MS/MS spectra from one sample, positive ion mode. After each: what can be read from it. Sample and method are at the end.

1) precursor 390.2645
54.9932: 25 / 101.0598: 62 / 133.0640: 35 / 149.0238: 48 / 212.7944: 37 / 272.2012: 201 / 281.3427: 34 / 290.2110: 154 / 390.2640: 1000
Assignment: Composition C23H36NO4+; not identified further. This scan alone may not settle the call. (p = 0.96). It comes off at 251 s.
Peak formulas, by exact mass: 101.0598 = C5H9O2+ | 133.0640 = C9H9O+ | 149.0238 = C8H5O3+ | 272.2012 = C18H26NO+ (loss of C5H10O3) | 290.2110 = C18H28NO2+ (loss of C5H8O2) | 390.2640 = precursor

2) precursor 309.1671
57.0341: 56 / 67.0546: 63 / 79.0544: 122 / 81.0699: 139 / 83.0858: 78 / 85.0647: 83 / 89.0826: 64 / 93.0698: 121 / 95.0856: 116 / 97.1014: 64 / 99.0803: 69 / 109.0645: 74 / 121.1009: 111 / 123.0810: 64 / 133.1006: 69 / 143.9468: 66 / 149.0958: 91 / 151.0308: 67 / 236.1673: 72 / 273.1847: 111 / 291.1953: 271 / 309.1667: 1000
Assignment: Ion formula probably C15H26NaO5+. This scan alone may not settle the call. (p = 0.73). It comes off at 253 s.
Peak formulas, by exact mass: 57.0341 = C3H5O+ | 67.0546 = C5H7+ | 79.0544 = C6H7+ | 81.0699 = C6H9+ | 83.0858 = C6H11+ | 85.0647 = C5H9O+ | 93.0698 = C7H9+ | 95.0856 = C7H11+ | 97.1014 = C7H13+ | 99.0803 = C6H11O+ | 109.0645 = C7H9O+ | 121.1009 = C9H13+ (loss of C6H13NaO5) | 123.0810 = C8H11O+ (loss of C7H15NaO4) | 133.1006 = C10H13+ (loss of C5H13NaO5) | 149.0958 = C10H13O+ (loss of C5H13NaO4) | 309.1667 = precursor

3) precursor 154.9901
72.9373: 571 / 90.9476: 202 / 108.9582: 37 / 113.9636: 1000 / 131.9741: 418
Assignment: Likely inorganic or metal-containing ion. (p = 0.80). It comes off at 260 s.

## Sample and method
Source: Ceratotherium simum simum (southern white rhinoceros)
Mass spectrometer: Q Exactive
Study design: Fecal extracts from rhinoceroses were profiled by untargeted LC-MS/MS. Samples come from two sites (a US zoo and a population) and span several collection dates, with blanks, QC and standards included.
This injection: latitude and longitude as deposited: 32.88 N, 117.23 W; extract: methanol-water (1:1); material: feces; method: C18 reverse phase, positive ESI, Q Exactive; sex: female; health: healthy; setting: zoo
Project: SD Zoo - Rhino fecal samples 2019
